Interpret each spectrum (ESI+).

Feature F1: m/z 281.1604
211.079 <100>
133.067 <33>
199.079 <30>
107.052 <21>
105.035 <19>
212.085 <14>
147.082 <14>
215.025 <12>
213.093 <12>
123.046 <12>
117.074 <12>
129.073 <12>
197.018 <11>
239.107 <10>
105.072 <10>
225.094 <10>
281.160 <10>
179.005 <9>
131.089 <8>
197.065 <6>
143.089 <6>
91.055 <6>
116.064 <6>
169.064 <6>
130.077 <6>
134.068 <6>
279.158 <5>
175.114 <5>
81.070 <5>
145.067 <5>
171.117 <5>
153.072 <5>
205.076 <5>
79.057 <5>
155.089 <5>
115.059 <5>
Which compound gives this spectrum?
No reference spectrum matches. Formula candidates: C16H25O2S+ (score 0.18, explains 83%). Eluted at 5.1 min.

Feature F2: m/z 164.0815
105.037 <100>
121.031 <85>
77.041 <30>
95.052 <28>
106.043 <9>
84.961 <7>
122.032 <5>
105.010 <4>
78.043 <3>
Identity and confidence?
Tentative composition C8H10N3O+. Much of the strong signal is not assigned to this ion. Eluted at 5.1 min.

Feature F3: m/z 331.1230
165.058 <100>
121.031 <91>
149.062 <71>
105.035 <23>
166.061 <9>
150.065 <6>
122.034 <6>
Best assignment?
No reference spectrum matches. Formula candidates: C16H19N4O2S+ (score 0.54, explains 98%). Top candidate: [M+H]+ of C16H18N4O2S. Eluted at 5.1 min.

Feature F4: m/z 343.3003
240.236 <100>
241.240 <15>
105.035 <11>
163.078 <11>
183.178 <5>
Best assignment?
Ion formula C19H39N2O3+; adduct and structure open. A better scan would help confirm this. Much of the strong signal is not assigned to this ion. Eluted at 5.2 min.

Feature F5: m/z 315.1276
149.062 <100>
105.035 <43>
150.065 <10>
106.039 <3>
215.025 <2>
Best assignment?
Tentative composition C18H19O5+. Much of the strong signal is not assigned to this ion. Eluted at 5.2 min.

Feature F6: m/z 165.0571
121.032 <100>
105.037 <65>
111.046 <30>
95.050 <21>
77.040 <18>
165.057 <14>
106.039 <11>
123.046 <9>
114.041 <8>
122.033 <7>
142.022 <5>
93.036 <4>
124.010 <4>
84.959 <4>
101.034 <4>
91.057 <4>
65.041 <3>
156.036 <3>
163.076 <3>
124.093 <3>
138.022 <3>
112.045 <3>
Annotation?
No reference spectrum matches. Formula candidates: C6H13O3S+ (score 0.54, explains 60%). Top candidate: [M+H]+ of C6H12O3S. Assuming C6H13O3S+: main product ions: 123.046 C4H11O2S+, 121.032 C4H9O2S+, 111.046 C6H7O2+, 105.037 C4H9OS+, 95.050 C6H7O+, 93.036 C3H9OS+, 77.040 C6H5+. Mass differences fit C2H4O2 to 105.037. Eluted at 5.2 min.

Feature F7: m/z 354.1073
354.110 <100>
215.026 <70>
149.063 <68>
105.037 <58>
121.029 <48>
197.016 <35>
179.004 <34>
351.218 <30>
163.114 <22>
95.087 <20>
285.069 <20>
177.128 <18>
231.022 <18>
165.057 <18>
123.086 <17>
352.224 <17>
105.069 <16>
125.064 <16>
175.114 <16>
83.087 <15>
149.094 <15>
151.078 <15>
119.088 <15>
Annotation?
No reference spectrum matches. Formula: undetermined. Small ions: 95.087 C7H11+, 83.087 C6H11+. Eluted at 5.2 min.

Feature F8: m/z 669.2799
669.279 <100> = precursor
609.258 <61>
549.236 <29>
227.146 <25> = C16H19O+
610.261 <20>
489.215 <17>
169.103 <11> = C13H13+
429.193 <10>
550.239 <9>
369.171 <7> = C20H26NaO5+
287.167 <7> = C18H23O3+
490.220 <5>
309.150 <5>
228.150 <4>
611.264 <4>
185.135 <4>
430.196 <2>
288.173 <2>
143.085 <2>
170.106 <2>
209.134 <2>
353.106 <2>
141.073 <2>
95.050 <2>
245.156 <2>
145.103 <2>
347.189 <2>
337.106 <2>
551.242 <2>
371.177 <2>
131.087 <2>
167.088 <2>
129.071 <1>
157.102 <1>
119.088 <1>
353.167 <1>
Annotation?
Tentative composition C30H46NaO15+. Eluted at 5.3 min.

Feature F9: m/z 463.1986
463.199 <100> = precursor
347.113 <20> = C16H20NaO7+
348.118 <5>
233.081 <3>
461.255 <2>
125.098 <1> = C8H13O+
105.036 <1>
149.060 <1> = C9H9O2+
163.077 <1> = C10H11O2+
271.116 <1>
261.107 <1> = C13H18NaO4+
234.084 <1>
107.087 <1>
285.067 <1>
215.022 <1>
163.113 <1>
235.088 <1>
173.099 <1>
267.053 <1>
269.106 <1>
179.111 <1>
307.121 <1>
What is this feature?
Ion C22H32NaO9+, likely [M+Na]+ of C22H32O9; structure open. A better scan would help confirm this. Eluted at 5.3 min.

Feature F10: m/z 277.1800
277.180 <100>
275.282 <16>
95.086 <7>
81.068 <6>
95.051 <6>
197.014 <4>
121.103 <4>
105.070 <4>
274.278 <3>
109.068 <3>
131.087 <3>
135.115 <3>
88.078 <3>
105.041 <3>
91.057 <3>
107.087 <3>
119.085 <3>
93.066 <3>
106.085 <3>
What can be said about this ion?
Tentative composition C17H25O3+. A better scan would help confirm this. Eluted at 5.4 min.

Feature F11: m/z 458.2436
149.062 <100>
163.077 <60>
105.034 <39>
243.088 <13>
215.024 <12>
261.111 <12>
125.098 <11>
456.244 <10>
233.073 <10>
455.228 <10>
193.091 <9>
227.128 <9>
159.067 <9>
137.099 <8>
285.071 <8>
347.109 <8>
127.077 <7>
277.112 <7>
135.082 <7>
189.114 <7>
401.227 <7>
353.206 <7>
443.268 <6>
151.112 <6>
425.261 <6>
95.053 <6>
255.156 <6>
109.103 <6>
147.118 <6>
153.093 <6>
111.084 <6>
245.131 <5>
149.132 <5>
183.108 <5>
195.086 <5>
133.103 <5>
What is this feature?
Tentative composition C22H36NO9+. A better scan would help confirm this. Eluted at 5.4 min.

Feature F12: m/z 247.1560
89.025 <100> = C3H5O3+
99.008 <39> = C4H3O3+
71.015 <38> = C3H3O2+
215.023 <23>
105.034 <17> = C7H5O+
197.014 <13>
163.030 <9>
117.019 <9> = C4H5O4+
179.002 <8>
147.000 <8>
110.978 <8>
155.072 <6>
237.060 <6>
219.057 <6>
181.038 <6>
144.980 <5>
162.991 <5>
201.042 <5>
198.020 <5>
126.971 <4>
167.061 <4>
128.991 <4>
135.117 <4> = C10H15+
216.031 <4>
Best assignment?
Ion C12H23O5+, likely [M+H]+ of C12H22O5; structure open. A better scan would help confirm this. Eluted at 5.4 min.
Possible structures for C12H22O5 [M+H]+ (probability): dibutyl (s)-malate, CCCCOC(=O)CC(O)C(=O)OCCCC, p=0.10; other, p=0.90

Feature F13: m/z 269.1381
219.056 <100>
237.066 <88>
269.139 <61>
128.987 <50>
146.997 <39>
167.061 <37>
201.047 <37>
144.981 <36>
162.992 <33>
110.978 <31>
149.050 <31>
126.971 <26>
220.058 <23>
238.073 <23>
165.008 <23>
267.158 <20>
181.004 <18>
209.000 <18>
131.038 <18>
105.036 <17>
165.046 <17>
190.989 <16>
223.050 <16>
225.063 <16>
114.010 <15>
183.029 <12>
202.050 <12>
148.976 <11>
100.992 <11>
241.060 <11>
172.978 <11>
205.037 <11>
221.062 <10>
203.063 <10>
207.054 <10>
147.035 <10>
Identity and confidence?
Probably not a sample metabolite as such: calcium adduct ion, CaC8H25N2O5+. Eluted at 5.4 min.

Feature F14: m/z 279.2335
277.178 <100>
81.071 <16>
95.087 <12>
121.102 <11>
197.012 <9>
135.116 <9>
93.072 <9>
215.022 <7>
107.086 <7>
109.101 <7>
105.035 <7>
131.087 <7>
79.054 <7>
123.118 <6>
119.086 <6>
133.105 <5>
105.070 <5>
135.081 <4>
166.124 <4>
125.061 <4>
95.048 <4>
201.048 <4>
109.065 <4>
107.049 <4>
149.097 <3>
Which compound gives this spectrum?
Tentative composition C18H31O2+. Much of the strong signal is not assigned to this ion. Eluted at 5.5 min.

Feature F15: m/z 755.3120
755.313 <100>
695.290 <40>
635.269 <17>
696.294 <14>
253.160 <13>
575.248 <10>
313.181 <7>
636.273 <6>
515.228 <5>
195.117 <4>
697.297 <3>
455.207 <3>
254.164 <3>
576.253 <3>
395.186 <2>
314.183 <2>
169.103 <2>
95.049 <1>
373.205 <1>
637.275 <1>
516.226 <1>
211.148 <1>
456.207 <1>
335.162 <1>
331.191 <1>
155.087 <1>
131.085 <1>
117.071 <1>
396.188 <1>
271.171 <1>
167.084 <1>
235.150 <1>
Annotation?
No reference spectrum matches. Formula: undetermined. Mass differences fit C2H4O2 to 695.290, C6H12O6 to 575.248. Eluted at 5.5 min.

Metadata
Sample origin: Homo sapiens
Instrument: maXis
Preparation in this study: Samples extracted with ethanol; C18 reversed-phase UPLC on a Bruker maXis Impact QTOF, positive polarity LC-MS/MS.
Clinical group: healthy late preterm infant
Material: oral cavity swab
Method: C18 RP-UPLC maXis Impact positive mode
